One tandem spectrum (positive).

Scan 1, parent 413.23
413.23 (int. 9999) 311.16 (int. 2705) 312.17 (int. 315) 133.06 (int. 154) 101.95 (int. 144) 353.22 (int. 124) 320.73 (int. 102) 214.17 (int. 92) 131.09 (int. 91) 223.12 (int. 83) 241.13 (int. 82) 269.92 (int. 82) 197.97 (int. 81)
Tentatively Mevastatin, CCC(C)C(=O)OC1CCC=C2C=CC(C)C(CCC3CC(O)CC(=O)O3)C21 (C23H34O5, [M+Na]+). Likely class: Lactones. Confidence 0.58. RT = 229 s.
Structure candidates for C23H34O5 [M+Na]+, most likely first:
- Mevastatin, CCC(C)C(=O)OC1CCC=C2C=CC(C)C(CCC3CC(O)CC(=O)O3)C21 0.58
- CCC(C)C(=O)OC1CC=CC2C=CC(C)C(CCC3CC(O)CC(=O)O3)C21 0.05
- none of these 0.37

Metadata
MS platform: Maxis II HD Bruker q-TOF
Study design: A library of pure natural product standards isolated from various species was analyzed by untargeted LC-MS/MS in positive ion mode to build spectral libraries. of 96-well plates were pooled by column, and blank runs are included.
Run type: standard
Study: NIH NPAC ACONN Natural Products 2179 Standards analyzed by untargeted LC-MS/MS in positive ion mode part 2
